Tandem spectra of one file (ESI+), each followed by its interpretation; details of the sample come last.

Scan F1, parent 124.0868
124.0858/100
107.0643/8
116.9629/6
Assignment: Ion formula C6H10N3+; adduct and structure open. This scan alone may not settle the call. Elutes at 8.2 min.

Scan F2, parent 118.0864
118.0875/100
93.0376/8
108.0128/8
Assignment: Ion formula C5H12NO2+; adduct and structure open. This scan alone may not settle the call. Elutes at 8.3 min.

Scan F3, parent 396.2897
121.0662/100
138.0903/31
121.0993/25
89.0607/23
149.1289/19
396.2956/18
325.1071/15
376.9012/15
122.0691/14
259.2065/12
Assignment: Tentative composition C26H38NO2+. Much of the strong signal is not assigned to this ion. Elutes at 8.5 min.

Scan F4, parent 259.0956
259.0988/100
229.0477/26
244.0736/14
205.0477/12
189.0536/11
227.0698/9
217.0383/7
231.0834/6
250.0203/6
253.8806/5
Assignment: Mass differences fit CH4O to 227.0698. Candidate ion formulas, none certain: C15H15O4+, score 0.58. The first would be C15H14O4 as [M+H]+. Under C15H15O4+: peaks explained: 229.0477 C13H9O4+, 227.0698 C14H11O3+, 205.0477 C11H9O4+, 189.0536 C11H9O3+. Elutes at 8.6 min.

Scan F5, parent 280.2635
280.2635/100 = C18H34NO+ precursor
263.2385/59 = C18H31O+
245.2298/29
83.0857/13 = C6H11+
264.2371/12
184.1709/9 = C11H22NO+
156.1402/8
170.1538/8 = C10H20NO+
147.1177/8 = C11H15+
123.1165/8 = C9H15+
Assignment: A weak lead: FA 18:2 amide, C18H33NO, [M+H]+. Elutes at 8.7 min.

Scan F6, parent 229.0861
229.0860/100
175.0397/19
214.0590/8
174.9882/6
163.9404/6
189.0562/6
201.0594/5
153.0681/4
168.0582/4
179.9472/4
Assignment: Ion formula C14H13O3+; adduct and structure open. Elutes at 8.7 min.

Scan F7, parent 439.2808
313.2750/100 = C19H37O3+
183.0424/57
155.0113/22
337.2142/21 = C16H34O5P+
314.2877/21
421.2752/20
127.0143/11 = C2H8O4P+
218.9081/8
321.2018/8
319.1933/8
Assignment: Tentative composition C21H44O7P+. Class: Glycerophospholipids. Elutes at 8.7 min.
Possible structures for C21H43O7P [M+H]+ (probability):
- CCCCCCCCCCCCCCCC(=O)OCC(O)COP(=O)(O)OCC, p=38%
- CCCCCCCCCCCCCCCC(=O)OCC(O)COP(=O)(OC)OC, p=23%
- other, p=39%

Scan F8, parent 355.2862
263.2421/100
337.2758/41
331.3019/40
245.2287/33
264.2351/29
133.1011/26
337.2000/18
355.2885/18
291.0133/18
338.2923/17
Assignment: Tentative composition C21H39O4+. Much of the strong signal is not assigned to this ion. Elutes at 8.8 min.

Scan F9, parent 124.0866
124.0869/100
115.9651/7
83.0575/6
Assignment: Tentative composition C6H10N3+. This scan alone may not settle the call. Elutes at 8.8 min.

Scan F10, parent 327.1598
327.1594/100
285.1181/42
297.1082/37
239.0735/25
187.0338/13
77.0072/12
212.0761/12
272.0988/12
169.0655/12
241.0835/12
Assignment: Tentative composition C20H23O4+. Much of the strong signal is not assigned to this ion. Elutes at 8.8 min.

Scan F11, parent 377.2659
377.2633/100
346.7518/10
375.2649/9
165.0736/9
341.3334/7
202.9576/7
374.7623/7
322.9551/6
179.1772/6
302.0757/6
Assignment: Tentative composition C21H38NaO4+. This ion alone may not settle the call. Elutes at 8.9 min.

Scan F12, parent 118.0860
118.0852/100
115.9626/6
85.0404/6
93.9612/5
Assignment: Ion formula C5H12NO2+; adduct and structure open. Elutes at 9.0 min.

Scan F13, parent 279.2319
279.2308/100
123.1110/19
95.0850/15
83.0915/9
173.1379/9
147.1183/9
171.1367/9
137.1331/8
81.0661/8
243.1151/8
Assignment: Likely formula C18H30O2 ([M+H]+, ion C18H31O2+). Elutes at 9.0 min.

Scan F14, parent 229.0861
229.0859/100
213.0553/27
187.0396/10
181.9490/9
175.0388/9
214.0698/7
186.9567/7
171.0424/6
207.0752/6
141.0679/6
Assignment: Ion formula C14H13O3+; adduct and structure open. Elutes at 9.1 min.

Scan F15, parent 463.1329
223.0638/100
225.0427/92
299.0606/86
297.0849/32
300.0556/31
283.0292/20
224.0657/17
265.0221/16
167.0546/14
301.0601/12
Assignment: Reads as siloxane background ion. Elutes at 9.1 min.

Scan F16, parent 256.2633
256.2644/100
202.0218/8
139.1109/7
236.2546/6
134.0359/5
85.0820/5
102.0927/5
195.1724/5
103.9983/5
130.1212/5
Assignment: Tentative composition C16H34NO+. Elutes at 9.2 min.

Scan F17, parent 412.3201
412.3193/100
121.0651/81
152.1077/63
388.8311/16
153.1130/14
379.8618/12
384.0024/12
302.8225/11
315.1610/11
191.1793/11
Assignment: Tentative composition C27H42NO2+. Elutes at 9.2 min.

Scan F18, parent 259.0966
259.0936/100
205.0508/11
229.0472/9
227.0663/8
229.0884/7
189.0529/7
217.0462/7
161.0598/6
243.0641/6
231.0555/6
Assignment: Likely formula C15H14O4 ([M+H]+, ion C15H15O4+). Elutes at 9.3 min.

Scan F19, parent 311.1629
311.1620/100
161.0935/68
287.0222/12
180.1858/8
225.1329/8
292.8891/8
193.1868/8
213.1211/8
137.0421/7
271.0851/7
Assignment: Ion formula C20H23O3+; adduct and structure open. This scan alone may not settle the call. Elutes at 9.3 min.

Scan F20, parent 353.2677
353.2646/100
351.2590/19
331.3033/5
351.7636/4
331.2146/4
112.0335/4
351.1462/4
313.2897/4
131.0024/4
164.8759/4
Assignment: Ion formula C19H38NaO4+; adduct and structure open. This ion alone may not settle the call. Elutes at 9.3 min.

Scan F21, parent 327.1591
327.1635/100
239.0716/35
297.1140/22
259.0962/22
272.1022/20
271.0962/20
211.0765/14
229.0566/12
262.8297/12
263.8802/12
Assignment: Mass differences fit C4H8 to 271.0962, C5H8 to 259.0962. Candidate ion formulas, none certain: C20H23O4+, score 0.68. The first would be C20H22O4 as [M+H]+. Under C20H23O4+: peaks explained: 297.1140 C18H17O4+, 271.0962 C16H15O4+, 259.0962 C15H15O4+, 239.0716 C15H11O3+, 211.0765 C14H11O2+. Elutes at 9.5 min.

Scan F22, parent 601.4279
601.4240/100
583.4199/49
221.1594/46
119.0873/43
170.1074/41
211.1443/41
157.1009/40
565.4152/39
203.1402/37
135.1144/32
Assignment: Tentative composition C40H57O4+. This scan alone may not settle the call. Elutes at 9.5 min.

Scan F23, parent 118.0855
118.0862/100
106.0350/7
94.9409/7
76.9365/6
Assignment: Tentative composition C5H12NO2+. Elutes at 9.5 min.

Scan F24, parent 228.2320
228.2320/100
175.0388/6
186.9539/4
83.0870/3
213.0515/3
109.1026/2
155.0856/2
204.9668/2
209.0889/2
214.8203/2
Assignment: Tentative composition C14H30NO+. Elutes at 9.5 min.

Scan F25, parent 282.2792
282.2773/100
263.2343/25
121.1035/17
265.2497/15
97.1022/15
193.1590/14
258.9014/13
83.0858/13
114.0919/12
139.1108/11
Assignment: Tentative composition C18H36NO+. Elutes at 9.6 min.

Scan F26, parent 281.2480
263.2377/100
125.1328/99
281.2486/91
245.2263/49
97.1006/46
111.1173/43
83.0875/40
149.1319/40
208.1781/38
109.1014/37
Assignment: Ion formula C18H33O2+; adduct and structure open. Much of the strong signal is not assigned to this ion. Elutes at 9.6 min.

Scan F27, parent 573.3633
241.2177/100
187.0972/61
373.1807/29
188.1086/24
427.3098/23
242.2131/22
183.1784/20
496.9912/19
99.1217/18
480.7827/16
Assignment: Tentative composition C30H53O10+. This scan alone may not settle the call. Much of the strong signal is not assigned to this ion. Elutes at 9.7 min.

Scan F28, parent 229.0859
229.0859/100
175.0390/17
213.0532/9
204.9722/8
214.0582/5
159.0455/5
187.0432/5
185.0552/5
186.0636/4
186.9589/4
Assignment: Ion formula C14H13O3+; adduct and structure open. Elutes at 9.7 min.

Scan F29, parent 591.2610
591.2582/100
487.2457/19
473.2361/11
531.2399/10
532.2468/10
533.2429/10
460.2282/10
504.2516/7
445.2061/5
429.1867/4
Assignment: Mass differences fit C2H4O2 to 531.2399, C6H10O4 to 445.2061. Elutes at 9.9 min.

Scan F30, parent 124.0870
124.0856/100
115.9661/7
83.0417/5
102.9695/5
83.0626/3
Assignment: Tentative composition C6H10N3+. This scan alone may not settle the call. Elutes at 9.9 min.

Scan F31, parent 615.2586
539.2429/100
615.2544/61 = C34H40NaO9+ precursor
540.2459/38
583.2238/11
524.2167/9
173.8006/7
566.5126/7
541.2523/6 = C32H38NaO6+
442.2264/6
599.3958/6
Assignment: Tentative composition C34H40NaO9+. This scan alone may not settle the call. Elutes at 9.9 min.

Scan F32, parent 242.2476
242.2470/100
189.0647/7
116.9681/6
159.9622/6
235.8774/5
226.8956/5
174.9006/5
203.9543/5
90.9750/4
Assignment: Tentative composition C15H32NO+. This scan alone may not settle the call. Elutes at 10.0 min.

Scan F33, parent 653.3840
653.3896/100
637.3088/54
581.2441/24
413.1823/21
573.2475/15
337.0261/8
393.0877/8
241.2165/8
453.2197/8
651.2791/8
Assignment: Ion formula C33H58NaO11+; adduct and structure open. This scan alone may not settle the call. Elutes at 10.0 min.

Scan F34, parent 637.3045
637.3058/100 = C23H46N6NaO13+ precursor
581.2421/49 = C19H38N6NaO13+
337.0200/13
393.0851/12
525.1780/11 = C15H30N6NaO13+
147.1164/8 = C11H15+
582.2501/7
469.1075/4
336.9872/4
338.0288/4
Assignment: Tentative composition C23H46N6NaO13+. Elutes at 10.0 min.
Possible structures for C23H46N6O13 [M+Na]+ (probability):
- Neomycin, NCC1OC(OC2C(CO)OC(OC3C(O)C(N)CC(N)C3OC3OC(CN)C(O)C(O)C3N)C2O)C(N)C(O)C1O, p=10%
- other, p=90%

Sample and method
Source: Citrus sinensis
MS platform: maXis 4G
Preparation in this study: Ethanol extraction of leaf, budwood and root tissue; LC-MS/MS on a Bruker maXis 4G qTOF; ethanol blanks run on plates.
This injection: setting: orchard grove; strain: Hamlin scion; disease rating: 1; health: Survivor; material: Budwood; extract: ethanol; genotype: rootstock Swingle
Study: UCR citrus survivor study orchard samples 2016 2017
